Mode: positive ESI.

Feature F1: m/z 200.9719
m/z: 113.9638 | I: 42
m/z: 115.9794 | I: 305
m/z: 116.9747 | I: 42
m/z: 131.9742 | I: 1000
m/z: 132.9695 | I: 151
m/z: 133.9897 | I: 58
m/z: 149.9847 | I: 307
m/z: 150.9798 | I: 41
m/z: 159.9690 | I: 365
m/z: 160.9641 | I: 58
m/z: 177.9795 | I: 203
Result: Reads as inorganic or metal-containing ion. Retention time: 4.3 min.

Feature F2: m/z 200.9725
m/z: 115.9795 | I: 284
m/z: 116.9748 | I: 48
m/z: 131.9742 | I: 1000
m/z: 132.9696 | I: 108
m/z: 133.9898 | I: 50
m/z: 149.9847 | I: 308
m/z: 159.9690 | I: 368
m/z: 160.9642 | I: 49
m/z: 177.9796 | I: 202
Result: Reads as inorganic or metal-containing ion. Retention time: 5.3 min.

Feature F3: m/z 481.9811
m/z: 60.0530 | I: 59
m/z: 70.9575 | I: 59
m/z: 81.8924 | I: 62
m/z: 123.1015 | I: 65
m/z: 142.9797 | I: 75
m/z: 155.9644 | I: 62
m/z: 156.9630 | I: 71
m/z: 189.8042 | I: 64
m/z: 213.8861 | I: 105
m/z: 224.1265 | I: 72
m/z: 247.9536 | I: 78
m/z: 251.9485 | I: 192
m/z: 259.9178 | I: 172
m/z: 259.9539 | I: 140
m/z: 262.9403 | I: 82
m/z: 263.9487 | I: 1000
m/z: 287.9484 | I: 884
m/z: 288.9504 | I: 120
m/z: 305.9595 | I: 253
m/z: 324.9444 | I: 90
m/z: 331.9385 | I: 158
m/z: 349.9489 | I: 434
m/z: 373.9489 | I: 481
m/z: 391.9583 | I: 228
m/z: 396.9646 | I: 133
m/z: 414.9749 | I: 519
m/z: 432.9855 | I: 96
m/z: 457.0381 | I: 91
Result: Reads as inorganic or metal-containing ion. Retention time: 5.6 min.

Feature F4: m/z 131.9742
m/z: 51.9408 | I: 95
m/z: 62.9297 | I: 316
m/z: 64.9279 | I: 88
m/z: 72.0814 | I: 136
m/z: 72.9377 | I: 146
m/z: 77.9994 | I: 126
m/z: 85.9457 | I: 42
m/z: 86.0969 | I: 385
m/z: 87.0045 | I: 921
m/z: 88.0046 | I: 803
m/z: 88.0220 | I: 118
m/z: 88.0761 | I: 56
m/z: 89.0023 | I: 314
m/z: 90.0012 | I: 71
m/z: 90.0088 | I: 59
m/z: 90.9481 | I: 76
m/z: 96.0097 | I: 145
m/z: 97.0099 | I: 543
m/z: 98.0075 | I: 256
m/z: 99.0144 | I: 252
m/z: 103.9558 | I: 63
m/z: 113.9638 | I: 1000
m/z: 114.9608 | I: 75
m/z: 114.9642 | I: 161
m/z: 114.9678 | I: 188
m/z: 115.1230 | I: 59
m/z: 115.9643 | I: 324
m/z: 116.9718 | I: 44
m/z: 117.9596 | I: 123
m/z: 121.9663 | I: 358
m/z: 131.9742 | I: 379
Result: Mass differences fit H2O to 113.9638. Retention time: 5.7 min.

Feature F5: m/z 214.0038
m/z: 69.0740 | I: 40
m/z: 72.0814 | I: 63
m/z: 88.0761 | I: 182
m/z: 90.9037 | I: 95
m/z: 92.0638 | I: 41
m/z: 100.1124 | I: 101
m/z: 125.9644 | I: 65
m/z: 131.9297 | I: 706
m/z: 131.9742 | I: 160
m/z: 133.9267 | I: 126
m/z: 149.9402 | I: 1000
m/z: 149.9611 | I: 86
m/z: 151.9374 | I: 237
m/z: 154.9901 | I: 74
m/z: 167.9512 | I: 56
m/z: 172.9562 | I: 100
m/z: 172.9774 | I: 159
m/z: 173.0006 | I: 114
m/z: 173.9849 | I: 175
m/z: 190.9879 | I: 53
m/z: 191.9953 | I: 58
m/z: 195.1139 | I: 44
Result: Reads as inorganic or metal-containing ion. Retention time: 5.8 min.

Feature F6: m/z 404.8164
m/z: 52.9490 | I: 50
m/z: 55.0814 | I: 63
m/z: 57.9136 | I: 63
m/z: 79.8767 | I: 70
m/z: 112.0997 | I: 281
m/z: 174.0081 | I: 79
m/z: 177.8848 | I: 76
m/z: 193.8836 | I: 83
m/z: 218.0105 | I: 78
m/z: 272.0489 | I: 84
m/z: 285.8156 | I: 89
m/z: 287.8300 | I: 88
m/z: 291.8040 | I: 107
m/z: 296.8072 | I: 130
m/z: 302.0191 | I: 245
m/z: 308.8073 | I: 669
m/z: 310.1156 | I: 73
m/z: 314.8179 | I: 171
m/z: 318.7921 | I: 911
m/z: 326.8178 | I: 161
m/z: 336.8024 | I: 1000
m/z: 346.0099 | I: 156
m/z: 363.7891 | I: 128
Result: Reads as inorganic or metal-containing ion. Retention time: 5.9 min.

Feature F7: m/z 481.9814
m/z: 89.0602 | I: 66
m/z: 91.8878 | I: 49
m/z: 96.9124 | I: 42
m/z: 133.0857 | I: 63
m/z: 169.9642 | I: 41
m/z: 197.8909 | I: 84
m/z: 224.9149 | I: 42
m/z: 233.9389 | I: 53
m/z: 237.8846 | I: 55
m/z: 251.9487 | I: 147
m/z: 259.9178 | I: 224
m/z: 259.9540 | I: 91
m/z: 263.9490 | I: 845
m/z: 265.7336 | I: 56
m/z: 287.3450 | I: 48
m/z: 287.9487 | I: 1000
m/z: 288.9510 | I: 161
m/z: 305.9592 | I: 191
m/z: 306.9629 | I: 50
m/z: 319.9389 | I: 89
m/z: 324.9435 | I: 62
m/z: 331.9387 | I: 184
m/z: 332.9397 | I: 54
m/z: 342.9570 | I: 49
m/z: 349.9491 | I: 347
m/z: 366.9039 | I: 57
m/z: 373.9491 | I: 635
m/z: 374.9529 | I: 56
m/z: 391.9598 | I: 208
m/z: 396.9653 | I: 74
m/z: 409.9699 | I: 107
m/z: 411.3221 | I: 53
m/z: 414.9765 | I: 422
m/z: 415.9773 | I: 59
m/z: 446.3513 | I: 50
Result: Reads as inorganic or metal-containing ion. Retention time: 6.1 min.

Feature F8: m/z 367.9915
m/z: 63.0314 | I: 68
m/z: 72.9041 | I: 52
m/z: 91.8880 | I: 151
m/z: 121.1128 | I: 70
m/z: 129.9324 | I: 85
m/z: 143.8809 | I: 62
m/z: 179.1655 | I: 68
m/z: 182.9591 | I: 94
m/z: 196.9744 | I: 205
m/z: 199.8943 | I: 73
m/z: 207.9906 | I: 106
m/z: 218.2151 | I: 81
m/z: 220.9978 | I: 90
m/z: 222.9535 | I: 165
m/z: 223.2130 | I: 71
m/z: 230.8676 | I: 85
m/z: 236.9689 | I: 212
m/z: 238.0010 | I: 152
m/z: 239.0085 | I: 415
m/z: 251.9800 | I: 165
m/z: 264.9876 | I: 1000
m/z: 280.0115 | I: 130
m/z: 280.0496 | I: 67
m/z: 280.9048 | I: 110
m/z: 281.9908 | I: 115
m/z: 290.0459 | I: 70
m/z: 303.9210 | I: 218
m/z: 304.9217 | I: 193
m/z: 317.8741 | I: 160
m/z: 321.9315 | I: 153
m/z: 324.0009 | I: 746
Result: Probably not a sample metabolite as such: iron adduct ion, FeC9H14NO11+. Retention time: 6.1 min.

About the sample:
Source: Homo sapiens
Mass spectrometer: Q Exactive
Material: blood plasma
Study: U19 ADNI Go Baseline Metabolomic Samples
